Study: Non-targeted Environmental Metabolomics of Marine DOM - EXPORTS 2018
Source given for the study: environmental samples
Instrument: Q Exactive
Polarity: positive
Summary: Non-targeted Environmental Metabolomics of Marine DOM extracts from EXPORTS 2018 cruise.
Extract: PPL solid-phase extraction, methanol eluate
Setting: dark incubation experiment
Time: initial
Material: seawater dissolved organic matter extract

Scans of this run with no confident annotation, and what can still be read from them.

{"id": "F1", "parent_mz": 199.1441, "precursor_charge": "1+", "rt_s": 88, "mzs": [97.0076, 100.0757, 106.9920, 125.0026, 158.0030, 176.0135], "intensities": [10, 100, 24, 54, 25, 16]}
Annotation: Composition C10H19N2O2+; not identified further. Another ion of the same compound would help confirm this. Much of the strong signal is not assigned to this ion.

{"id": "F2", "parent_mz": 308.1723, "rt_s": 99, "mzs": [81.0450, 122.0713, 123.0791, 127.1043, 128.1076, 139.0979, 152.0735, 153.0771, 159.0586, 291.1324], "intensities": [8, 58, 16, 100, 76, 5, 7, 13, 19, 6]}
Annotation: Low-mass fragments fit 153.0771 C6H9N4O+, 122.0713 C6H8N3+, 81.0450 C4H5N2+.

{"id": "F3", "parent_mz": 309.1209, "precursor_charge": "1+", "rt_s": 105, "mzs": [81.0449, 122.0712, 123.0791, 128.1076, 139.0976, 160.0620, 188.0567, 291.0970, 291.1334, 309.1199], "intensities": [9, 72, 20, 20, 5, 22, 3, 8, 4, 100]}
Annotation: Low-mass fragments fit 160.0620 C7H6N5+, 139.0976 C6H11N4+, 122.0712 C6H8N3+, 81.0449 C4H5N2+. Ranked ion formulas (unconfirmed): C14H13N8O+, score 0.13.

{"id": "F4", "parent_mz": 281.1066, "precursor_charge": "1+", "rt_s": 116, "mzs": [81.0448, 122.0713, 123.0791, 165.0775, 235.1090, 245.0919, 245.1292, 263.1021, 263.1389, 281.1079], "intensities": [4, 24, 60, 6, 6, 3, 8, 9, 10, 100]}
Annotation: Likely formula C12H16N4O2S ([M+H]+, ion C12H17N4O2S+).
Candidates, with the chance of each: Cc1ncc(Cn2c(C)c(CCO)sc2=O)c(N)n1 as [M+H]+: 0.37; Cc1ncc(C[n+]2csc(C(O)CO)c2C)c(N)n1 as [M]+: 0.09; something else: 0.54
Peak assignments: 81.0448 C4H5N2+; 122.0713 C6H8N3+ loss of C6H9NO2S; 123.0791 C6H9N3+•; 165.0775 C7H9N4O+ loss of C5H8OS; 281.1079 C12H17N4O2S+ (precursor)

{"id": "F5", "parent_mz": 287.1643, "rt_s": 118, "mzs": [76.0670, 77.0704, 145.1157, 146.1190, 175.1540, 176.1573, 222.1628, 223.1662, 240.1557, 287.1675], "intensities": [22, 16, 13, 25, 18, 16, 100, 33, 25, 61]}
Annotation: Not annotated.

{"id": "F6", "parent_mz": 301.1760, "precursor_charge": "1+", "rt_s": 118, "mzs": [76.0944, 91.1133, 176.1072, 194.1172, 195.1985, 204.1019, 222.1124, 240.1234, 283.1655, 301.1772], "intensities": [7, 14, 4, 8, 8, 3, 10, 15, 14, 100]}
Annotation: Tentative composition C14H25N2O5+.
Peak assignments: 176.1072 C11H14NO+ loss of C3H11NO4; 194.1172 C11H16NO2+ loss of C3H9NO3; 204.1019 C12H14NO2+ loss of C2H11NO3; 222.1124 C12H16NO3+ loss of C2H9NO2; 240.1234 C12H18NO4+ loss of C2H7NO; 283.1655 C14H23N2O4+ loss of H2O; 301.1772 C14H25N2O5+ (precursor)

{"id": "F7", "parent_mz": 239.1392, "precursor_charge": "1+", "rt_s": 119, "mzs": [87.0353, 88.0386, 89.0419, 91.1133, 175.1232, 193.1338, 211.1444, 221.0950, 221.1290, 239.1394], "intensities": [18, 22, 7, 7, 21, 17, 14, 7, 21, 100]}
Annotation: Tentative composition C12H19N2O3+.
Peak assignments: 88.0386 C3H6NO2+ loss of C9H13NO; 175.1232 C11H15N2+ loss of CH2O2 + H2O; 193.1338 C11H17N2O+ loss of CH2O2; 211.1444 C11H19N2O2+ loss of CO; 221.1290 C12H17N2O2+ loss of H2O; 239.1394 C12H19N2O3+ (precursor)

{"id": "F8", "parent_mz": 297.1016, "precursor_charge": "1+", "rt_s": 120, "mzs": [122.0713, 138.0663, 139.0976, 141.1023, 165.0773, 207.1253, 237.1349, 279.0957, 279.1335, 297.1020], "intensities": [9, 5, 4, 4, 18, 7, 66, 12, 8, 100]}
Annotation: Low-mass fragments fit 141.1023 C7H13N2O+, 139.0976 C6H11N4+, 138.0663 C6H8N3O+, 122.0713 C6H8N3+. Ranked ion formulas (unconfirmed): C12H17N4O3S+, score 0.40.

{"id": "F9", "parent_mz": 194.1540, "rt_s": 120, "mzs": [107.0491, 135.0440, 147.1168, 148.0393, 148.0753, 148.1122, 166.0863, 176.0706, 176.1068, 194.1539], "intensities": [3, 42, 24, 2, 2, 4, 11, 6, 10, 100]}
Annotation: Tentative composition C12H20NO+.

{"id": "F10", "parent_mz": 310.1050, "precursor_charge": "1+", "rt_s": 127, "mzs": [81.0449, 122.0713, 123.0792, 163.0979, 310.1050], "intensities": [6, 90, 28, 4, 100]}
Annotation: Likely formula C13H16N4O3S ([M+H]+, ion C13H17N4O3S+). What was isolated is the M+1 isotope of that ion.

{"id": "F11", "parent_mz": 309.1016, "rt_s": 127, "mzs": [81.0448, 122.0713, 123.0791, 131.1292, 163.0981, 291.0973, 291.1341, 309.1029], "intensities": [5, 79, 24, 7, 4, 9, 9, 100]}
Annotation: Tentatively cycotiamine, CC(=C1CCOC(=O)S1)N(C=O)Cc1cnc(C)nc1N (C13H16N4O3S, [M+H]+).
Candidates for C13H16N4O3S [M+H]+, with the chance of each: cycotiamine, CC(=C1CCOC(=O)S1)N(C=O)Cc1cnc(C)nc1N: 0.50; something else: 0.50
Peak assignments: 81.0448 C4H5N2+; 122.0713 C6H8N3+ loss of C7H9NO3S; 123.0791 C6H9N3+•; 163.0981 C8H11N4+ loss of C5H6O3S; 309.1029 C13H17N4O3S+ (precursor)

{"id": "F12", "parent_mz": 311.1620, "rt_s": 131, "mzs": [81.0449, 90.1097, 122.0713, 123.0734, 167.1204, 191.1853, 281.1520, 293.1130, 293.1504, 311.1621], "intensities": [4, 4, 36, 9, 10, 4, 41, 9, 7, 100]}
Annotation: Probably not a sample metabolite as such: calcium adduct ion, CaC12H28N2O3Na+.

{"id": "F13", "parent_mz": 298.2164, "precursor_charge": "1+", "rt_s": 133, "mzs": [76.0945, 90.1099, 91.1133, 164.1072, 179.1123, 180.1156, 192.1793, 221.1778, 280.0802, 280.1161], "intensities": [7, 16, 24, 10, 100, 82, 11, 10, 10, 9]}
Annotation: Low-mass fragments fit 164.1072 C10H14NO+.

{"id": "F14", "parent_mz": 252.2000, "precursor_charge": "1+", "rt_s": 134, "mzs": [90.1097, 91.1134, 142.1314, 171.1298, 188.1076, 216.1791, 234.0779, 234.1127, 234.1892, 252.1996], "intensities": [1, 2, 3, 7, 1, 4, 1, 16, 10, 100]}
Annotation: Precursor loses H2O to 234.1892, 2 H2O to 216.1791.

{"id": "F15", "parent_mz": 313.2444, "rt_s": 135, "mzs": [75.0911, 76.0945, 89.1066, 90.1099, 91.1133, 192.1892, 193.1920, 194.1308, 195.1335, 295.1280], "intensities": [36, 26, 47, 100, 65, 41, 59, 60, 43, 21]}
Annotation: Unassigned.

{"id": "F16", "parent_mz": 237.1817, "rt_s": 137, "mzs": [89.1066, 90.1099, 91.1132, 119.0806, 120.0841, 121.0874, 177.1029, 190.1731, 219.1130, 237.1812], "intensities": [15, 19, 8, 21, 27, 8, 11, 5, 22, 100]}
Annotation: Unassigned.

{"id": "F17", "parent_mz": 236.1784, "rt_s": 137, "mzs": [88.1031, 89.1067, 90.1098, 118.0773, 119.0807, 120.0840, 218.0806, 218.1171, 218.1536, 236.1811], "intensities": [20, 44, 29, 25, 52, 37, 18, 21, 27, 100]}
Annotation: No confident match or formula.

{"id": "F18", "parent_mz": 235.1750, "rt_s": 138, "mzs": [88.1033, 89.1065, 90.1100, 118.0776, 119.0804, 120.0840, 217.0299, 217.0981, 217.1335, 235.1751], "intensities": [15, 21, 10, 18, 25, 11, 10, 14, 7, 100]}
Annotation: Unassigned.

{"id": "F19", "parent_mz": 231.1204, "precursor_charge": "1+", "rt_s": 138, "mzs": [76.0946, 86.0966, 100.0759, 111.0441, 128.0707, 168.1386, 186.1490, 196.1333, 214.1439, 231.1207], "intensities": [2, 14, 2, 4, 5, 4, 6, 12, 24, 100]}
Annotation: Low-mass fragments fit 100.0759 C5H10NO+, 86.0966 C5H12N+. Often a marker: 86.0966 (leucine or isoleucine immonium); isomers are possible.

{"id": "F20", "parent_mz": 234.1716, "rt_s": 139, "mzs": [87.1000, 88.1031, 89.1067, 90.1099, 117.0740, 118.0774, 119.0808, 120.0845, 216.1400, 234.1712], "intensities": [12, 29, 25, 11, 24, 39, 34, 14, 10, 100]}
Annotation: No confident match or formula.

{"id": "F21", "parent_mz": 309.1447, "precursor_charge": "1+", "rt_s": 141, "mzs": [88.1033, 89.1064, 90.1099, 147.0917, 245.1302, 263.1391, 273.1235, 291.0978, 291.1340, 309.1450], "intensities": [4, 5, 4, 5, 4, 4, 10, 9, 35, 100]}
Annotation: Likely formula C15H20N2O5 ([M+H]+, ion C15H21N2O5+).
Peak assignments: 89.1064 C4H13N2+; 147.0917 C9H11N2+ loss of C6H10O5; 263.1391 C14H19N2O3+ loss of CH2O2; 273.1235 C15H17N2O3+ loss of 2 H2O; 291.1340 C15H19N2O4+ loss of H2O; 309.1450 C15H21N2O5+ (precursor)

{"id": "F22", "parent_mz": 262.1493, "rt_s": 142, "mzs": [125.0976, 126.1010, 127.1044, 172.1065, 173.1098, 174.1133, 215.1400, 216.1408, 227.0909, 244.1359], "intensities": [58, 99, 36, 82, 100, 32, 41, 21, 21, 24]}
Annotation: Not annotated.

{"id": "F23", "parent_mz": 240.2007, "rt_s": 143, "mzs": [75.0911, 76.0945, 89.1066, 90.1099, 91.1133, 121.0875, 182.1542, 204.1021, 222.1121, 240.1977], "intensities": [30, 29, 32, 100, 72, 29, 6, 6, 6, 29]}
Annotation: No annotation.

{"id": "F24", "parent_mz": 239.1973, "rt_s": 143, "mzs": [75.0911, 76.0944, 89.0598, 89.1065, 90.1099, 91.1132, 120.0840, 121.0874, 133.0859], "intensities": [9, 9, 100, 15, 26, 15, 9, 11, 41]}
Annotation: Low-mass fragments fit 89.0598 C4H9O2+. Often a marker: 89.0598 (polyethylene glycol unit); isomers are possible.

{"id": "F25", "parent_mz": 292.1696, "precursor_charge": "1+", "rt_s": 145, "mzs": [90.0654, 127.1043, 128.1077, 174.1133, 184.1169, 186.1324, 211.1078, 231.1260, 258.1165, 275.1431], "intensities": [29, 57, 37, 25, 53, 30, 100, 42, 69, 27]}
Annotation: Precursor loses NH3 to 275.1431.

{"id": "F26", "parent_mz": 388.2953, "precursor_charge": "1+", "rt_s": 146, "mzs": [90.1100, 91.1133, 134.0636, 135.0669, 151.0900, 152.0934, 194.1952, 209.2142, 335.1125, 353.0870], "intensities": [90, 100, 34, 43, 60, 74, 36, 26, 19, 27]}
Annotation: Low-mass fragments fit 152.0934 C6H10N5+, 135.0669 C6H7N4+.

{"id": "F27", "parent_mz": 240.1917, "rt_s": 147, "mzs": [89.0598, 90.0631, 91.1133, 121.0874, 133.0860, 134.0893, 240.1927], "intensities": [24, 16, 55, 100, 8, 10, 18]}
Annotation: Low-mass fragments fit 89.0598 C4H9O2+. Often a marker: 89.0598 (polyethylene glycol unit); isomers are possible.

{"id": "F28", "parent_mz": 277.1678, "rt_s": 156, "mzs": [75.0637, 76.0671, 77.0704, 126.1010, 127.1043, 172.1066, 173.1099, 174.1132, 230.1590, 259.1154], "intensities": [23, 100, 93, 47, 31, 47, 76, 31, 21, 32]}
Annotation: Unknown.

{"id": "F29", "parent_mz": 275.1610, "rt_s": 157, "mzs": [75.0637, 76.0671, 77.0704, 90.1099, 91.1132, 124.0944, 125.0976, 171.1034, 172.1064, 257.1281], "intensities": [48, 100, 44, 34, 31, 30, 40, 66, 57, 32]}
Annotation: Tentative composition C12H23N2O5+. A better scan would help confirm this.

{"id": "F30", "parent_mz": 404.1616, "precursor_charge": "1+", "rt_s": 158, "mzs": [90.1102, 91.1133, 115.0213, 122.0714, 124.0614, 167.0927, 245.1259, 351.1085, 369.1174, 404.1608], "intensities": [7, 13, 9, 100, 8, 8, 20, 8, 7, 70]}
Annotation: Low-mass fragments fit 167.0927 C7H11N4O+, 122.0714 C6H8N3+.
